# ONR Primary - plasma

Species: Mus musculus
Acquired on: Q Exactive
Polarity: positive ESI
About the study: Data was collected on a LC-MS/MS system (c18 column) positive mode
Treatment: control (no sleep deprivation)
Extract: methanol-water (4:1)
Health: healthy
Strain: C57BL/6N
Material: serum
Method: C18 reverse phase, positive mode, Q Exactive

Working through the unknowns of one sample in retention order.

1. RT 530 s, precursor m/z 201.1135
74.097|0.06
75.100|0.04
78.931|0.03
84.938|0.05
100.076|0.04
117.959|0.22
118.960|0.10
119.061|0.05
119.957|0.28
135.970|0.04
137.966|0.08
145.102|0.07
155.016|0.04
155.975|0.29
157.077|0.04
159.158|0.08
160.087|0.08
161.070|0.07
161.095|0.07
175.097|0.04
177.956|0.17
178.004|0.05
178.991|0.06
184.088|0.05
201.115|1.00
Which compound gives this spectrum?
Likely inorganic or metal-containing ion. This scan alone may not settle the call.

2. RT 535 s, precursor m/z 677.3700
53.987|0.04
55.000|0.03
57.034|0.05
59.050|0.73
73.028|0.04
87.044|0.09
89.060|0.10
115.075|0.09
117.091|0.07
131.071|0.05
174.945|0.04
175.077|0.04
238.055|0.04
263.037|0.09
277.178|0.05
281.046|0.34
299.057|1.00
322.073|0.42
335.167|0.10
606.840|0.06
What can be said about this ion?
By mass alone: 117.091 C6H13O2+, 115.075 C6H11O2+, 89.060 C4H9O2+, 87.044 C4H7O2+, 59.050 C3H7O+, 57.034 C3H5O+.

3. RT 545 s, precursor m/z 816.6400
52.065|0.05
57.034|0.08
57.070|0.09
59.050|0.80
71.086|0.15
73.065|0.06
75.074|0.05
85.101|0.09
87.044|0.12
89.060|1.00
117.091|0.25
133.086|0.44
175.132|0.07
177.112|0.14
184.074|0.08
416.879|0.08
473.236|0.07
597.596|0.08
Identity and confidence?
C42H90NO13+; most likely C42H86O13 as [M+NH4]+. No structure assigned.
Candidates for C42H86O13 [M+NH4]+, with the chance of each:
0.17 CCCCCCCCCCCCCCCCCCOCCOCCOCCOCCOCCOCCOCCOCCOCCOCCOCCOCCO
0.83 other
Peak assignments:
m/z 177.112 C8H17O4+
m/z 175.132 C9H19O3+
m/z 133.086 C6H13O3+
m/z 117.091 C6H13O2+
m/z 89.060 C4H9O2+
m/z 87.044 C4H7O2+
m/z 85.101 C6H13+
m/z 73.065 C4H9O+
m/z 71.086 C5H11+
m/z 59.050 C3H7O+
m/z 57.070 C4H9+
m/z 57.034 C3H5O+

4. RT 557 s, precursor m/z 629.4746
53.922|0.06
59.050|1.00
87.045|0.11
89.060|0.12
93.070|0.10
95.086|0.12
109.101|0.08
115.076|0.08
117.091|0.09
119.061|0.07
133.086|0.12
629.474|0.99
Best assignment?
By mass alone: 133.086 C6H13O3+, 117.091 C6H13O2+, 115.076 C6H11O2+, 109.101 C8H13+, 95.086 C7H11+, 93.070 C7H9+, 89.060 C4H9O2+, 87.045 C4H7O2+, 59.050 C3H7O+.

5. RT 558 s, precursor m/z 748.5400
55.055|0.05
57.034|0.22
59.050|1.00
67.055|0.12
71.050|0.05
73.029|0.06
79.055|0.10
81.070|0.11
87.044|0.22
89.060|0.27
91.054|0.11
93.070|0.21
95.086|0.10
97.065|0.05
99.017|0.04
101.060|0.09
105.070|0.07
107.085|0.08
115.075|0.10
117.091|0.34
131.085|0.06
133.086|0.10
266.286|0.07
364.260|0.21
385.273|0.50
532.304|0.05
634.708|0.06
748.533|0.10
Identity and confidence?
By mass alone: 133.086 C6H13O3+, 131.085 C10H11+, 117.091 C6H13O2+, 115.075 C6H11O2+, 107.085 C8H11+, 105.070 C8H9+, 101.060 C5H9O2+, 97.065 C6H9O+, 95.086 C7H11+, 93.070 C7H9+, 91.054 C7H7+, 89.060 C4H9O2+, 87.044 C4H7O2+, 81.070 C6H9+, 79.055 C6H7+, 73.029 C3H5O2+, 71.050 C4H7O+, 67.055 C5H7+, 59.050 C3H7O+, 57.034 C3H5O+, 55.055 C4H7+.

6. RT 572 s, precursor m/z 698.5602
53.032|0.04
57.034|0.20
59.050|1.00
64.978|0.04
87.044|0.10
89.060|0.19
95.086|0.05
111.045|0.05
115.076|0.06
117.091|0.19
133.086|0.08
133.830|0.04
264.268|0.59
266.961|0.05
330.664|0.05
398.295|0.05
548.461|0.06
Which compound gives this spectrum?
By mass alone: 117.091 C6H13O2+, 115.076 C6H11O2+, 95.086 C7H11+, 89.060 C4H9O2+, 87.044 C4H7O2+, 59.050 C3H7O+, 57.034 C3H5O+.

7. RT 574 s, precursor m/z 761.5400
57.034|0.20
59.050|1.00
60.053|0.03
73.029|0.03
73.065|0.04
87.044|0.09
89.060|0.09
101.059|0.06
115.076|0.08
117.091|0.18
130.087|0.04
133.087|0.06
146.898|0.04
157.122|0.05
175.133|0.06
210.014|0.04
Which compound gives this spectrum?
By mass alone: 157.122 C9H17O2+, 117.091 C6H13O2+, 115.076 C6H11O2+, 101.059 C5H9O2+, 89.060 C4H9O2+, 87.044 C4H7O2+, 59.050 C3H7O+, 57.034 C3H5O+.

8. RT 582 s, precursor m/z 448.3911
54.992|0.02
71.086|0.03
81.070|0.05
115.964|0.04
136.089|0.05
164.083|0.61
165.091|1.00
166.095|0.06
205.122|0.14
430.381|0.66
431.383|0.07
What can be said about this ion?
Candidate ion formulas, none certain: C25H55NO3P+, score 0.24; C27H50N3O2+, score 0.10. Precursor loses H2O to 430.381.
